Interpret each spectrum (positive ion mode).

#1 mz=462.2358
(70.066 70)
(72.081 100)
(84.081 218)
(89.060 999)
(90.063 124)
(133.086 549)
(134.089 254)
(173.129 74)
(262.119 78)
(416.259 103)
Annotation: Fragments with one fitting formula: 133.086 C6H13O3+, 89.060 C4H9O2+, 84.081 C5H10N+, 72.081 C4H10N+, 70.066 C4H8N+. It comes off at 2.6 min.

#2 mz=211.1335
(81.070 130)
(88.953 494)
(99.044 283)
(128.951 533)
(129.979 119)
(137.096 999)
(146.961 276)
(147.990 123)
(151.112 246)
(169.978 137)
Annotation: Tentative composition C12H19O3+. It comes off at 4.5 min.

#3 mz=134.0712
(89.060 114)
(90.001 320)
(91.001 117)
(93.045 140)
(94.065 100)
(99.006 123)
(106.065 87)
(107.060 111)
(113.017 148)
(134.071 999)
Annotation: Tentative composition C7H8N3+. It comes off at 11.7 min.

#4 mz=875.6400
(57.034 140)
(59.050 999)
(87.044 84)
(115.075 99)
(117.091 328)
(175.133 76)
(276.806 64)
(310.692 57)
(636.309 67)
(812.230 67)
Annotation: Fragments with one fitting formula: 117.091 C6H13O2+, 115.075 C6H11O2+, 87.044 C4H7O2+, 59.050 C3H7O+, 57.034 C3H5O+. It comes off at 9.7 min.

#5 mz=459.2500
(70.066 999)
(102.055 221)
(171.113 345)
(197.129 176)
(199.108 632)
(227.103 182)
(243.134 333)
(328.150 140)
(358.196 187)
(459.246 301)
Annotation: Fragments with one fitting formula: 171.113 C8H15N2O2+, 102.055 C4H8NO2+, 70.066 C4H8N+. It comes off at 2.4 min.

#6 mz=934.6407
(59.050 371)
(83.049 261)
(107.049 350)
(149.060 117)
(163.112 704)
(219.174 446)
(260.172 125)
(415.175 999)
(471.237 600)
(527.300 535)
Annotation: [M+NH4]+ of C56H84O10; best candidate, uncertain: CC(C)(C)c1cc(CCC(=O)OCC(CO)(COC(=O)CCc2cc(C(C)(C)C)c(O)c(C(C)(C)C)c2)COC(=O)CCc2cc(C(C)(C)C)c(O)c(C(C)(C)C)c2)cc(C(C)(C)C)c1O. Class: Benzene and substituted derivatives. It comes off at 9.4 min.
Ranked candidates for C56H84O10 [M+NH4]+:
  CC(C)(C)c1cc(CCC(=O)OCC(CO)(COC(=O)CCc2cc(C(C)(C)C)c(O)c(C(C)(C)C)c2)COC(=O)CCc2cc(C(C)(C)C)c(O)c(C(C)(C)C)c2)cc(C(C)(C)C)c1O (64%)
  other (36%)
Annotated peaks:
  59.050 C3H7O+
  83.049 C5H7O+
  107.049 C7H7O+
  149.060 C9H9O2+
  163.112 C11H15O+
  219.174 C15H23O+
  415.175 C23H27O7+
  471.237 C27H35O7+
  527.300 C31H43O7+

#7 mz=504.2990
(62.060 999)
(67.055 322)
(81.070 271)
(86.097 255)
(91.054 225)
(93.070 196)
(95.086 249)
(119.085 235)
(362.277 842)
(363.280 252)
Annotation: Fragments with one fitting formula: 119.085 C9H11+, 95.086 C7H11+, 93.070 C7H9+, 91.054 C7H7+, 86.097 C5H12N+, 81.070 C6H9+, 67.055 C5H7+, 62.060 C2H8NO+. It comes off at 6.1 min.

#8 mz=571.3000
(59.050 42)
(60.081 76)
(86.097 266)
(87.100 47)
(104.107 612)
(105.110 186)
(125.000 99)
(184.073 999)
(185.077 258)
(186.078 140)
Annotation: Tentative composition C24H48N2O11P+. It comes off at 6.1 min.
Annotated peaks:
  59.050 C3H7O+
  60.081 C3H10N+
  86.097 C5H12N+
  104.107 C5H14NO+
  125.000 C2H6O4P+
  184.073 C5H15NO4P+

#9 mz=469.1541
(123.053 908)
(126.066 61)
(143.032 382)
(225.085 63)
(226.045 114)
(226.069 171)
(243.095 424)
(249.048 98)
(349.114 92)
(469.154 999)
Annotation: Fragments with one fitting formula: 126.066 C5H8N3O+. It comes off at 0.3 min.

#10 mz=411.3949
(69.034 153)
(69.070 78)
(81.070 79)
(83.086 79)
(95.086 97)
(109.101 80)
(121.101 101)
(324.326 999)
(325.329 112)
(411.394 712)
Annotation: Formula candidates: C25H51N2O2+ 0.52. The first would be C25H50N2O2 as [M+H]+. Assuming C25H51N2O2+: main product ions: 324.326 C21H42NO+, 121.101 C9H13+, 109.101 C8H13+, 95.086 C7H11+, 83.086 C6H11+, 81.070 C6H9+, 69.070 C5H9+, 69.034 C4H5O+. It comes off at 7.0 min.

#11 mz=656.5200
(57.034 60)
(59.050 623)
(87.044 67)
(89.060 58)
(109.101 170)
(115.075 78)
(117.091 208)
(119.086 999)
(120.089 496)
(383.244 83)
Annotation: Formula candidates: C36H70N3O7+ 0.51. Assuming C36H70N3O7+: main product ions: 383.244 C21H35O6+, 119.086 C9H11+, 117.091 C6H13O2+, 115.075 C6H11O2+, 109.101 C8H13+, 87.044 C4H7O2+, 59.050 C3H7O+, 57.034 C3H5O+. It comes off at 9.6 min.

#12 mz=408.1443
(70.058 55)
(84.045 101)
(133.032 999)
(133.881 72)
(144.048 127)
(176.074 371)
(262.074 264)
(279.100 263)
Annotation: Tentative composition C15H26N3O8S+. Class: Carboxylic acids and derivatives. It comes off at 1.4 min.
Ranked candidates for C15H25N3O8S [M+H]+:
  gamma-Glutamyl-gamma-glutamyl-methionine, CSCCC(NC(=O)CCC(NC(=O)CCC(N)C(=O)O)C(=O)O)C(=O)O (38%)
  other (62%)
Annotated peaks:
  84.045 C4H6NO+
  133.032 C5H9O2S+
  144.048 C6H10NOS+
  176.074 C7H14NO2S+
  262.074 C10H16NO5S+
  279.100 C10H19N2O5S+

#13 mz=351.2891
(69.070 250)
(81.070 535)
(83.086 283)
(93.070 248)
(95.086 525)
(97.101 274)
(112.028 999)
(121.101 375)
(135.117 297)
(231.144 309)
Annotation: Ion formula C22H39O3+; adduct and structure open. It comes off at 7.7 min.
Annotated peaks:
  69.070 C5H9+
  81.070 C6H9+
  83.086 C6H11+
  93.070 C7H9+
  95.086 C7H11+
  97.101 C7H13+
  121.101 C9H13+
  135.117 C10H15+

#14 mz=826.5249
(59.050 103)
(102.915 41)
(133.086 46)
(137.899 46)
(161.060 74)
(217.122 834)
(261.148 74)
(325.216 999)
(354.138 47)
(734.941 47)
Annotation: Tentative composition C51H72NO8+. It comes off at 8.0 min.
Ranked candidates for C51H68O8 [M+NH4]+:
  Cc1cc(C(C)(CC(=O)OCCOC(=O)CC(C)(c2ccc(O)c(C(C)(C)C)c2)c2ccc(O)c(C(C)(C)C)c2)c2ccc(O)c(C(C)(C)C)c2)cc(C(C)(C)C)c1O (12%)
  CC(C)(C)c1ccc(C(C)(CC(=O)OCCCOC(=O)CC(C)(c2ccc(O)c(C(C)(C)C)c2)c2ccc(O)c(C(C)(C)C)c2)c2ccc(O)c(C(C)(C)C)c2)cc1O (8%)
  CC(COC(=O)CC(C)(c1ccc(O)c(C(C)(C)C)c1)c1ccc(O)c(C(C)(C)C)c1)OC(=O)CC(C)(c1ccc(O)c(C(C)(C)C)c1)c1ccc(O)c(C(C)(C)C)c1 (3%)
  COc1ccc(C(C)(CC(=O)OCCOC(=O)CC(C)(c2ccc(O)c(C(C)(C)C)c2)c2ccc(O)c(C(C)(C)C)c2)c2ccc(O)c(C(C)(C)C)c2)cc1C(C)(C)C (in silico) (3%)
  other (74%)
Annotated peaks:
  59.050 C3H7O+
  161.060 C10H9O2+
  217.122 C14H17O2+
  325.216 C22H29O2+

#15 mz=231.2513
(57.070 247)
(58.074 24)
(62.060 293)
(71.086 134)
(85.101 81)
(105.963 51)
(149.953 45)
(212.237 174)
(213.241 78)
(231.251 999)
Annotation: Not annotated. It comes off at 5.1 min.

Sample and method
Sample origin: Mus musculus
MS platform: Q Exactive
Study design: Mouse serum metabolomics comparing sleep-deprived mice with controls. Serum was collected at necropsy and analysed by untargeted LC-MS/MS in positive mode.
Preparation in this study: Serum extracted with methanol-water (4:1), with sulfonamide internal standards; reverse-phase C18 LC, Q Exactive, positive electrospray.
Sample metadata: treatment: control (no sleep deprivation); extract: methanol-water (4:1); health: healthy; strain: C57BL/6N; material: serum; method: C18 reverse phase, positive mode, Q Exactive
Dataset: ONR Primary - plasma
